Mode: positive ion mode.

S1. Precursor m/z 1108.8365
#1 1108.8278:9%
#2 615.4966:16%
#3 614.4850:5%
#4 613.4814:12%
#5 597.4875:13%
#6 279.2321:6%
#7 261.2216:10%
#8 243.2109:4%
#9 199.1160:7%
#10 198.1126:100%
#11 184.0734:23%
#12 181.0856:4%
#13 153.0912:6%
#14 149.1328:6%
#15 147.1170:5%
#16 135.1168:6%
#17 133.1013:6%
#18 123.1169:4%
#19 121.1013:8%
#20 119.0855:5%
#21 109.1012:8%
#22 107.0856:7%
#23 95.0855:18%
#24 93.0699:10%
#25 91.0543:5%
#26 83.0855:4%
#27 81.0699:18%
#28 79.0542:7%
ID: Fragments with one fitting formula: 153.0912 C9H13O2+, 149.1328 C11H17+, 147.1170 C11H15+, 135.1168 C10H15+, 133.1013 C10H13+, 121.1013 C9H13+, 109.1012 C8H13+, 107.0856 C8H11+, 95.0855 C7H11+, 93.0699 C7H9+, 91.0543 C7H7+, 81.0699 C6H9+, 79.0542 C6H7+. Formula: undetermined. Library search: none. Retention time: 555 s.

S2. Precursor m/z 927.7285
#1 927.7255:100% [C55H100NaO9+ (precursor)]
#2 671.4847:13% [C39H68NaO7+]
#3 631.4907:9% [C37H68NaO6+]
#4 613.4803:14% [C37H66NaO5+]
#5 611.4666:10% [C37H64NaO5+]
#6 597.4889:9% [C39H65O4+]
#7 337.2352:11% [C18H34NaO4+]
#8 283.9984:6%
#9 277.2165:12% [C18H29O2+]
#10 184.0734:7% [C9H12O4+•]
#11 179.1429:7% [C12H19O+]
#12 161.1327:7% [C12H17+]
#13 149.1326:6% [C11H17+]
#14 135.1170:9% [C10H15+]
#15 133.1013:7% [C10H13+]
#16 121.1012:12% [C9H13+]
#17 119.0857:8% [C9H11+]
#18 109.1013:11% [C8H13+]
#19 107.0856:10% [C8H11+]
#20 105.0701:7% [C8H9+]
#21 95.0856:24% [C7H11+]
#22 93.0700:12% [C7H9+]
#23 83.0858:7% [C6H11+]
#24 81.0700:24% [C6H9+]
#25 79.0542:7% [C6H7+]
#26 71.0857:7% [C5H11+]
#27 69.0701:7% [C5H9+]
#28 67.0544:17% [C5H7+]
ID: Tentative composition C55H100NaO9+. Another ion of the same compound would help confirm this. Confidence 0.58. Retention time: 556 s.

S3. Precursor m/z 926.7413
#1 671.4827:26%
#2 613.4814:87% [C39H65O5+]
#3 611.4657:77% [C39H63O5+]
#4 597.4890:60% [C39H65O4+]
#5 306.2790:31% [C20H36NO+]
#6 277.2162:100% [C18H29O2+]
#7 261.2215:33% [C18H29O+]
#8 179.1432:36% [C12H19O+]
#9 151.1120:31% [C10H15O+]
#10 149.1322:31% [C11H17+]
#11 147.1168:33% [C11H15+]
#12 135.1169:46% [C10H15+]
#13 133.1013:31% [C10H13+]
#14 121.1013:51% [C9H13+]
#15 119.0856:30% [C9H11+]
#16 109.1014:47% [C8H13+]
#17 107.0856:49% [C8H11+]
#18 105.0700:31% [C8H9+]
#19 99.0806:30% [C6H11O+]
#20 95.0856:93% [C7H11+]
#21 93.0700:68% [C7H9+]
#22 91.0543:28% [C7H7+]
#23 83.0857:29% [C6H11+]
#24 81.0700:98% [C6H9+]
#25 79.0544:43% [C6H7+]
#26 71.0857:36% [C5H11+]
#27 69.0701:33% [C5H9+]
#28 67.0544:77% [C5H7+]
ID: Tentative composition C57H100NO8+. Another ion of the same compound would help confirm this. Confidence 0.68. Retention time: 567 s.

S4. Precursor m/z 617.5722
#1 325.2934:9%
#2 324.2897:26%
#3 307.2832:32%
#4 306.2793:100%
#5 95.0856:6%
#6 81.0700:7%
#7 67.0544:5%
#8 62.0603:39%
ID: Fragments with one fitting formula: 95.0856 C7H11+, 81.0700 C6H9+, 62.0603 C2H8NO+. Formula: undetermined. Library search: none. Retention time: 568 s.

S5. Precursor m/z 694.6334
#1 694.6353:8% [C43H84NO5+ (precursor)]
#2 677.6266:24%
#3 676.6228:88% [C43H82NO4+ loss of H2O]
#4 658.6140:20% [C43H80NO3+ loss of 2 H2O]
#5 438.3958:7% [C27H52NO3+]
#6 298.2740:32% [C18H36NO2+]
#7 280.2638:62% [C18H34NO+]
#8 263.2332:10%
#9 262.2531:70% [C18H32N+]
#10 245.2261:11% [C18H29+]
#11 135.1167:8% [C10H15+]
#12 133.1013:10% [C10H13+]
#13 121.1013:11% [C9H13+]
#14 119.0860:9% [C9H11+]
#15 109.1013:16% [C8H13+]
#16 107.0856:9% [C8H11+]
#17 97.1013:10% [C7H13+]
#18 95.0856:29% [C7H11+]
#19 93.0699:8% [C7H9+]
#20 91.0543:7% [C7H7+]
#21 90.0552:7% [C3H8NO2+]
#22 83.0855:12% [C6H11+]
#23 81.0699:27% [C6H9+]
#24 71.0857:8% [C5H11+]
#25 69.0701:13% [C5H9+]
#26 67.0544:18% [C5H7+]
#27 60.0447:100% [C2H6NO+]
#28 57.0702:9% [C4H9+]
ID: Tentatively the lipid Cer 43:2;O4 (C43H83NO5, [M+H]+). Confidence 0.62. Retention time: 584 s.

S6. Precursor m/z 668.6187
#1 668.6202:13% [C41H82NO5+ (precursor)]
#2 651.6122:23%
#3 650.6080:82% [C41H80NO4+ loss of H2O]
#4 632.5965:17% [C41H78NO3+ loss of 2 H2O]
#5 370.3693:8% [C23H48NO2+]
#6 298.2743:26% [C18H36NO2+]
#7 280.2635:56% [C18H34NO+]
#8 263.2338:9%
#9 262.2531:59% [C18H32N+]
#10 250.2529:6% [C17H32N+]
#11 245.2267:9% [C18H29+]
#12 133.1011:7% [C10H13+]
#13 121.1012:8% [C9H13+]
#14 119.0857:7% [C9H11+]
#15 109.1013:13% [C8H13+]
#16 107.0857:8% [C8H11+]
#17 105.0698:6% [C8H9+]
#18 97.1012:8% [C7H13+]
#19 95.0856:25% [C7H11+]
#20 93.0701:8% [C7H9+]
#21 91.0541:6% [C7H7+]
#22 83.0856:9% [C6H11+]
#23 81.0699:15% [C6H9+]
#24 71.0856:7% [C5H11+]
#25 69.0700:11% [C5H9+]
#26 67.0544:10% [C5H7+]
#27 60.0447:100% [C2H6NO+]
#28 57.0703:8% [C4H9+]
ID: Ion C41H82NO5+, likely [M+H]+ of C41H81NO5; structure open. Confidence 0.85. Retention time: 585 s.

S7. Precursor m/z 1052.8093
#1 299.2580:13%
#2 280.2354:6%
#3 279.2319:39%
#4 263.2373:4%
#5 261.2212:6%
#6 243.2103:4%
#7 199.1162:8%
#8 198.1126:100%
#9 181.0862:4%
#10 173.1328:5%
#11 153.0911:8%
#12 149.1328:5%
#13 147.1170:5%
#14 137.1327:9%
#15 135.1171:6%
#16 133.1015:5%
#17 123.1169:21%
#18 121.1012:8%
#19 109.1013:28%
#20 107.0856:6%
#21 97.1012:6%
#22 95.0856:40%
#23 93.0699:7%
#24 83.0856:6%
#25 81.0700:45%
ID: Fragments with one fitting formula: 147.1170 C11H15+, 137.1327 C10H17+, 135.1171 C10H15+, 123.1169 C9H15+, 121.1012 C9H13+, 109.1013 C8H13+, 107.0856 C8H11+, 97.1012 C7H13+, 95.0856 C7H11+, 93.0699 C7H9+, 83.0856 C6H11+, 81.0700 C6H9+. Formula: undetermined. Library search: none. Retention time: 590 s.

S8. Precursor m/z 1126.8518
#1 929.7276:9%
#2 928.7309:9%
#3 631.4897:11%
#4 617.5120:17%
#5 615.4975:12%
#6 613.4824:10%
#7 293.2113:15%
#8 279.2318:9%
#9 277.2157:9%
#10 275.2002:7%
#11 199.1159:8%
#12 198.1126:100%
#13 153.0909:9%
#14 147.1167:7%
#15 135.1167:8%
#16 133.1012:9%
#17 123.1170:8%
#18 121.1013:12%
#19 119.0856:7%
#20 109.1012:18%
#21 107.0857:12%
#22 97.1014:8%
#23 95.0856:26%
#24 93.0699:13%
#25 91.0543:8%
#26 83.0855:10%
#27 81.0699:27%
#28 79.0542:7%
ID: Fragments with one fitting formula: 147.1167 C11H15+, 135.1167 C10H15+, 133.1012 C10H13+, 123.1170 C9H15+, 121.1013 C9H13+, 119.0856 C9H11+, 109.1012 C8H13+, 107.0857 C8H11+, 97.1014 C7H13+, 95.0856 C7H11+, 93.0699 C7H9+, 91.0543 C7H7+, 83.0855 C6H11+, 81.0699 C6H9+, 79.0542 C6H7+. Formula: undetermined. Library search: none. Retention time: 590 s.

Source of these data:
Organism or sample type: Alternaria
Mass spectrometer: Q Exactive
Preparation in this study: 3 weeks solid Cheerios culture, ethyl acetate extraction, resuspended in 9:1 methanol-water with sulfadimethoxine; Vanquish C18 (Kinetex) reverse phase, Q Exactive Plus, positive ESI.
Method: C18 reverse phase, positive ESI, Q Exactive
Material: fungal culture extract
Time: 3 weeks
Extract: ethyl acetate
Dataset: Chemical and Genetic Fungal Diversity
Tags: LCMS, ALTERNARIA
Accession: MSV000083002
